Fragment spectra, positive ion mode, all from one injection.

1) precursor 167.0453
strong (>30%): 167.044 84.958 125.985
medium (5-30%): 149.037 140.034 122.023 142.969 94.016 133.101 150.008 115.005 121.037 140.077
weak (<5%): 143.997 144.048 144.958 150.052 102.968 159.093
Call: Tentative composition C7H7N2O3+. A better scan would help confirm this. RT 58 s.

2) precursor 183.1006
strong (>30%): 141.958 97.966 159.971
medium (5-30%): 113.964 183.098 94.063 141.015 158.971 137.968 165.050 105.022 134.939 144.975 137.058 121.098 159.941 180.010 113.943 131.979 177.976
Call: Likely inorganic or metal-containing ion. Confidence 0.80. RT 86 s.

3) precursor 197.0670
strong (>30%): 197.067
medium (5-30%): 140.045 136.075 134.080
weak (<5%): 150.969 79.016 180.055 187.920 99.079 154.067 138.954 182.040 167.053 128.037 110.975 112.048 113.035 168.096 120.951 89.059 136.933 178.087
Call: [M+H]+ of C7H8N4O3; a weak lead is 1,7-dimethyluric acid, Cn1c(=O)[nH]c2[nH]c(=O)n(C)c2c1=O or something close to it. RT 87 s.

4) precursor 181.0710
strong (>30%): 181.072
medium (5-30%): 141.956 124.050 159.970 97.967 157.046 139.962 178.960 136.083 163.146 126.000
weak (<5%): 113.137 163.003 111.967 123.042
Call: Composition C7H9N4O2+; not identified further. RT 91 s.

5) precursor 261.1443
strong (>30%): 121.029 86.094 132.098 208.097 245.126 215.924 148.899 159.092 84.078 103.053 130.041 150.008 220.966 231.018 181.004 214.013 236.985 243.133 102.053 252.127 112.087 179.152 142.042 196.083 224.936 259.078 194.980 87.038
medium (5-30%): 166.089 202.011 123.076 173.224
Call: Composition C11H21N2O5+; not identified further. A better scan would help confirm this. RT 98 s.

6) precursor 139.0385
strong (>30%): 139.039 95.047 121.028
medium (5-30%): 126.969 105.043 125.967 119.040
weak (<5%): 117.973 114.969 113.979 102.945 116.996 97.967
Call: Composition C7H7O3+; not identified further. A better scan would help confirm this. RT 99 s.

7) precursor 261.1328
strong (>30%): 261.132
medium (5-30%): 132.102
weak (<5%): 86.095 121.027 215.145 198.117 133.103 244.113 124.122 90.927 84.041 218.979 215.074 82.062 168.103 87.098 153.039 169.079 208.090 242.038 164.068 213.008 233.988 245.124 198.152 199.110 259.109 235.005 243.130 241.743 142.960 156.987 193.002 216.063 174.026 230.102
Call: By mass alone: 132.102 C6H14NO2+, 86.095 C5H12N+. Commonly read as 86.095 (leucine or isoleucine immonium), though other structures fit. RT 101 s.

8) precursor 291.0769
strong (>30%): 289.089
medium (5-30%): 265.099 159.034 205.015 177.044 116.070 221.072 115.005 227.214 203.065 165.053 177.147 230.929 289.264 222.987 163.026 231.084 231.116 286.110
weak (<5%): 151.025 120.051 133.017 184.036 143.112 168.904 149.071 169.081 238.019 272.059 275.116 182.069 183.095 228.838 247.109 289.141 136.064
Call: Neutral losses: C5H8O4 to 159.034. By mass alone: 116.070 C5H10NO2+. RT 108 s.

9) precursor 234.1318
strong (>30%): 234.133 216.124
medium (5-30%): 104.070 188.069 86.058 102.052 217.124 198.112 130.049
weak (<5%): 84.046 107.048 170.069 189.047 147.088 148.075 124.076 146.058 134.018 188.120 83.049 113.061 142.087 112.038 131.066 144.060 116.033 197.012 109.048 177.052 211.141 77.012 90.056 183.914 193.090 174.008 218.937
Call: [M+H]+ of C10H19NO5; a weak lead is Hopantenic acid, CC(C)(CO)C(O)C(=O)NCCCC(=O)O or something close to it. A better scan would help confirm this. Confidence 0.60. RT 111 s.
Chance of each structure for C10H19NO5 [M+H]+: 32% Hopantenic acid, CC(C)(CO)C(O)C(=O)NCCCC(=O)O; 26% CC(CNC(=O)C(O)C(C)(C)CO)C(=O)O; 3% CC(CC(=O)O)NC(=O)C(O)C(C)(C)CO; 39% none of these
Peaks: 83.049: C5H7O+; 90.056: C3H8NO2+; 104.070: C4H10NO2+; 109.048: C3H9O4+; 116.033: C4H6NO3+; 124.076: C7H10NO+; 130.049: C5H8NO3+; 148.075: C9H10NO+ loss of CH10O4; 198.112: C10H16NO3+ loss of 2 H2O; 216.124: C10H18NO4+ loss of H2O; 234.133: C10H20NO5+ precursor

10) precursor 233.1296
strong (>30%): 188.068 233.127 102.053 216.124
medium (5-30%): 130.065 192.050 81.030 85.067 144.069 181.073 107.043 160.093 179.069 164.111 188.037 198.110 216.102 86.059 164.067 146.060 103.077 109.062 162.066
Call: Composition C13H17N2O2+; not identified further. A better scan would help confirm this. Some main peaks are unassigned, so the spectrum may be mixed. RT 112 s.

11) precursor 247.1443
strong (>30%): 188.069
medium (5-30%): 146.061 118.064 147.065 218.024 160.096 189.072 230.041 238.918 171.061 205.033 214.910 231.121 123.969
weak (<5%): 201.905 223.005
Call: Composition C14H19N2O2+; not identified further. A better scan would help confirm this. Some main peaks are unassigned, so the spectrum may be mixed. RT 113 s.

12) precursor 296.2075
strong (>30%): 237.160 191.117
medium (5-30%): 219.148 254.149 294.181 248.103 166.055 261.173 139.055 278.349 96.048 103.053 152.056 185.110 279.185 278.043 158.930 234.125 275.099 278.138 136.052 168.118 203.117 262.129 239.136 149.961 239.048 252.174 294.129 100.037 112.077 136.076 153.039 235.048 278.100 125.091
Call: No confident match or formula. RT 125 s.

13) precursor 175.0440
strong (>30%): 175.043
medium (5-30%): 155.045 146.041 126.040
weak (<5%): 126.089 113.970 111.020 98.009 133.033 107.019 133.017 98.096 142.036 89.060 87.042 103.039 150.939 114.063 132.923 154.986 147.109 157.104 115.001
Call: Neutral losses: C2H2O to 133.033. By mass alone: 103.039 C4H7O3+, 89.060 C4H9O2+. RT 131 s.

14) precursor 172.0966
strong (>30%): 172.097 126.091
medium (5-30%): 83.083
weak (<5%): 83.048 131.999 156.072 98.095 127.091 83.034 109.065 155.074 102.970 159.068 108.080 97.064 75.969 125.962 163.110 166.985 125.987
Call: Ion C8H14NO3+, likely [M+H]+ of C8H13NO3; structure open. Class: Carboxylic acids and derivatives. A better scan would help confirm this. Confidence 0.92. RT 133 s.
Peaks: 83.048: C5H7O+ loss of C3H7NO2; 126.091: C7H12NO+ loss of CH2O2; 172.097: C8H14NO3+ precursor

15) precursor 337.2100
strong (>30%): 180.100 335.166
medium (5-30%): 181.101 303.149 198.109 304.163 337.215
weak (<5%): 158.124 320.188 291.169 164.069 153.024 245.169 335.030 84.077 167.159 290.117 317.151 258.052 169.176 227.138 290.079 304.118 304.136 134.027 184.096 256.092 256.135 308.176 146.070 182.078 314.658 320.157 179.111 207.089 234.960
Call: Tentative composition C16H30N2NaO4+. Confidence 0.66. RT 134 s.
Peaks: 180.100: C8H15NNaO2+; 198.109: C8H17NNaO3+

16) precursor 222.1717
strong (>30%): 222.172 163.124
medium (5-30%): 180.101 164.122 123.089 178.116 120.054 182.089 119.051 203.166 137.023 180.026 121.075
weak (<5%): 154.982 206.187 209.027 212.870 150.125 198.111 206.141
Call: Composition C11H20N5+; not identified further. A better scan would help confirm this. RT 135 s.

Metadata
Organism: Homo sapiens
Instrument: maXis
Study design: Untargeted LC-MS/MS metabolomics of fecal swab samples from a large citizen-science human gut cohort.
Clinical group: unhealthy (not otherwise specified)
Extract: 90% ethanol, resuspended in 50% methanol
Material: feces
Data set: AmericanGut3K dataset
